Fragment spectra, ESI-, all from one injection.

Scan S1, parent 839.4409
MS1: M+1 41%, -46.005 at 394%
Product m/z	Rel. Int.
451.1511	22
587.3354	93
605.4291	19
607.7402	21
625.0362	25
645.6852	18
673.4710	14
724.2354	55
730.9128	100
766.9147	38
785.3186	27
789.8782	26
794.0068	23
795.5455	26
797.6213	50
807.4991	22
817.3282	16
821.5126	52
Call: Ion formula probably C43H67O16-. A better scan would help confirm this. Some main peaks are unassigned, so the spectrum may be mixed. RT = 3708 s CE 35.

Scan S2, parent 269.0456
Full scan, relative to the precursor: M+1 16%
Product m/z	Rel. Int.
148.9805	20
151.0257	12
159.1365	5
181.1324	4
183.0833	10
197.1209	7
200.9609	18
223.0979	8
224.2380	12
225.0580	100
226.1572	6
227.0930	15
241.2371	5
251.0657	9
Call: Ion formula probably C15H9O5-. RT = 3716 s CE 35.

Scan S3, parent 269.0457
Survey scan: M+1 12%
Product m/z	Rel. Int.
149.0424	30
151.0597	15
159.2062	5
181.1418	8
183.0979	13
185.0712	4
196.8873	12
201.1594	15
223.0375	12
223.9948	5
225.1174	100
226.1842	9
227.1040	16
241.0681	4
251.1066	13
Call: Ion formula probably C15H9O5-. A better scan would help confirm this. Some main peaks are unassigned, so the spectrum may be mixed. RT = 3719 s CE 35.

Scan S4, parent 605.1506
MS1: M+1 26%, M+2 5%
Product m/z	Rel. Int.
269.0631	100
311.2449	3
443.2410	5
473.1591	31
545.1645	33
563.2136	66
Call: Ion formula probably C28H29O15-. A better scan would help confirm this. RT = 3721 s CE 35.

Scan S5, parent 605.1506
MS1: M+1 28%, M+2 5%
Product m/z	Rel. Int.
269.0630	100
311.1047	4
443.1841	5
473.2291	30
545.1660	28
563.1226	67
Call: Ion formula probably C28H29O15-. A better scan would help confirm this. RT = 3723 s CE 35.

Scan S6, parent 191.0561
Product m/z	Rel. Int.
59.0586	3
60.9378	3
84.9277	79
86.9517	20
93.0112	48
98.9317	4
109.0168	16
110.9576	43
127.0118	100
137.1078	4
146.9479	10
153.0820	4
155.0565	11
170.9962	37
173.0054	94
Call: The ion is C7H11O6-. A better scan would help confirm this. Some main peaks are unassigned, so the spectrum may be mixed. RT = 3732 s CE 35.

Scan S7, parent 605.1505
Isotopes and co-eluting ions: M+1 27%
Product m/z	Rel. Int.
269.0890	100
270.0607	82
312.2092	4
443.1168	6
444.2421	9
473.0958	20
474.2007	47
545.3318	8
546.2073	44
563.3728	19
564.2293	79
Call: Ion formula probably C28H29O15-. RT = 3734 s CE 35.

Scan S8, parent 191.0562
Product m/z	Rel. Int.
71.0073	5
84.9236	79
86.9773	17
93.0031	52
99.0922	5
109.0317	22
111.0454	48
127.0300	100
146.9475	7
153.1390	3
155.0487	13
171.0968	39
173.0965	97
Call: Ion formula probably C7H11O6-. Some main peaks are unassigned, so the spectrum may be mixed. RT = 3738 s CE 35.

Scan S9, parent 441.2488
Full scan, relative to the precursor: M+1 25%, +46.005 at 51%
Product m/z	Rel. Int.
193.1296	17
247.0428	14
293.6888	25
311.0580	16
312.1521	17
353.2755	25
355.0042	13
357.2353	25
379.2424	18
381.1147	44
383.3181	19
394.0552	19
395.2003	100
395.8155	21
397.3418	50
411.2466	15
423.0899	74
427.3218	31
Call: Ion formula probably C23H37O8-. Some main peaks are unassigned, so the spectrum may be mixed. RT = 3749 s CE 35.

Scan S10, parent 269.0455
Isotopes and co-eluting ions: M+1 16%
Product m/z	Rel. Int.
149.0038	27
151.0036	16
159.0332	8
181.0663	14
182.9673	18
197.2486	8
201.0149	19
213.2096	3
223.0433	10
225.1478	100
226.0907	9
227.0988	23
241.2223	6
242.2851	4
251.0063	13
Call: Ion formula probably C15H9O5-. Some main peaks are unassigned, so the spectrum may be mixed. RT = 3753 s CE 35.

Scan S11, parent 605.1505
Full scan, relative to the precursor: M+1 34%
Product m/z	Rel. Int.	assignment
269.0392	100
311.1425	5
443.1830	4
473.0931	32	C19H21O14-
545.1960	36
563.2756	71
Call: Ion formula probably C28H29O15-. A better scan would help confirm this. RT = 3759 s CE 35.

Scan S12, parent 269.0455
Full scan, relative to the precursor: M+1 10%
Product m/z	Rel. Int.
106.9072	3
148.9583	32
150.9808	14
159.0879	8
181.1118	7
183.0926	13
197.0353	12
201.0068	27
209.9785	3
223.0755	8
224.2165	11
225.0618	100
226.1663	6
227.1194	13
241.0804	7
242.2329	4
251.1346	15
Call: Ion formula probably C15H9O5-. Some main peaks are unassigned, so the spectrum may be mixed. RT = 3760 s CE 35.

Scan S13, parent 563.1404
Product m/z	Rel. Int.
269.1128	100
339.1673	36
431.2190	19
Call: Ion formula probably C26H27O14-. A better scan would help confirm this. Some main peaks are unassigned, so the spectrum may be mixed. The spectrum may be mixed. RT = 3762 s CE 35.

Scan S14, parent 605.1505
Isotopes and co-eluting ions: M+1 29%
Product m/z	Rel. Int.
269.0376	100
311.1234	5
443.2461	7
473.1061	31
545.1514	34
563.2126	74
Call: Ion formula probably C28H29O15-. A better scan would help confirm this. RT = 3764 s CE 35.

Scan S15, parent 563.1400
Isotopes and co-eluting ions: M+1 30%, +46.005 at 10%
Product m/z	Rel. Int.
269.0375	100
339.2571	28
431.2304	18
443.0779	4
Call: Ion formula probably C26H27O14-. A better scan would help confirm this. RT = 3765 s CE 35.

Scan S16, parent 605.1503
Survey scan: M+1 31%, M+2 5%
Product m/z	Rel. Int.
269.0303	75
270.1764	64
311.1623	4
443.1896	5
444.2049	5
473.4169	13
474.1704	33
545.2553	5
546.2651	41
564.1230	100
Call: Ion formula probably C28H29O15-. A better scan would help confirm this. Some main peaks are unassigned, so the spectrum may be mixed. RT = 3768 s CE 35.

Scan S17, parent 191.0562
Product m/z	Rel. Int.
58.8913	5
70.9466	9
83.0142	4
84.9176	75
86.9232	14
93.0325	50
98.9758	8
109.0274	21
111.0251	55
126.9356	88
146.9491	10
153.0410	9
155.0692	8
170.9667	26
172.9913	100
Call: Ion formula probably C7H11O6-. A better scan would help confirm this. Some main peaks are unassigned, so the spectrum may be mixed. The spectrum may be mixed. RT = 3770 s CE 35.

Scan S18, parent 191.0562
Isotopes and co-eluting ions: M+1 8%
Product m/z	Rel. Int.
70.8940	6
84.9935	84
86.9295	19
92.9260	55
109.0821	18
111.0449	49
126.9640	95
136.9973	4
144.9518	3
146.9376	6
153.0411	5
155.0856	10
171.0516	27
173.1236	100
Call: The ion is C7H11O6-. Some main peaks are unassigned, so the spectrum may be mixed. RT = 3772 s CE 35.

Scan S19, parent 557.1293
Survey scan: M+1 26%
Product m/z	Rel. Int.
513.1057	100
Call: Candidate ion formulas, none certain: C27H25O13-, score 0.69. The first would be C27H26O13 as [M-H]-. RT = 3775 s CE 35.

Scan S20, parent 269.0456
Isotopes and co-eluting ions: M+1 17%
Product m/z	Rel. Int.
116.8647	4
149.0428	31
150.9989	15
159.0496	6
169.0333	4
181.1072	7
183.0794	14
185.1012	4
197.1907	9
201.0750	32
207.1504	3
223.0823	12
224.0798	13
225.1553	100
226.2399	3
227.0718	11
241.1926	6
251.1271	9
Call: Ion formula probably C15H9O5-. Some main peaks are unassigned, so the spectrum may be mixed. RT = 3791 s CE 35.

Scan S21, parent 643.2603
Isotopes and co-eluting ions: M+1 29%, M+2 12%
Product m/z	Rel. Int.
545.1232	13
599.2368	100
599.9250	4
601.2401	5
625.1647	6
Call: Candidate ion formulas, none certain: C25H48N4O9PS2-, score 0.31; C30H43O15-, score 0.21. RT = 3792 s CE 35.

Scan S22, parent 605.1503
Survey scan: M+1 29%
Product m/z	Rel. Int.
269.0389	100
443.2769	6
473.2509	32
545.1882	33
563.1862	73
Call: Ion formula probably C28H29O15-. A better scan would help confirm this. Some main peaks are unassigned, so the spectrum may be mixed. RT = 3795 s CE 35.

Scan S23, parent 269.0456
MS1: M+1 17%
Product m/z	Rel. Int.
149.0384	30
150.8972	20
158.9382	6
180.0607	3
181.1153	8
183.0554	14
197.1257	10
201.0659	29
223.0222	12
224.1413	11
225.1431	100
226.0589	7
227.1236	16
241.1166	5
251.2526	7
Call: Ion formula probably C15H9O5-. Some main peaks are unassigned, so the spectrum may be mixed. RT = 3795 s CE 35.

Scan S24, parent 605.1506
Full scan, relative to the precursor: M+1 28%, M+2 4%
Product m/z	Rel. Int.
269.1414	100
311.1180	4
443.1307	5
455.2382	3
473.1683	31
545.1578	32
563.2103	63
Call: Ion formula probably C28H29O15-. A better scan would help confirm this. Some main peaks are unassigned, so the spectrum may be mixed. RT = 3797 s CE 35.

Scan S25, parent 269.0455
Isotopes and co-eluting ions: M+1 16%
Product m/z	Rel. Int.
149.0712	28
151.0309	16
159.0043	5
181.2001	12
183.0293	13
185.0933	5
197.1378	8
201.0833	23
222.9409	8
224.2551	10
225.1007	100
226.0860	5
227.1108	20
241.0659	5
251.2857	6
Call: The ion is C15H9O5-. May be an in-source fragment. Some main peaks are unassigned, so the spectrum may be mixed. RT = 3798 s CE 35.

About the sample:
Listed for the study as a whole: Petroselinum crispum, blank sample
Mass spectrometer: LTQ-FT (Thermo Fisher Scientific)
Run details: cultivar: Paramount; organism: Petroselinum crispum; treatment: greenhouse grown; tissue: shoot
Project: LC-MS analysis of parsley
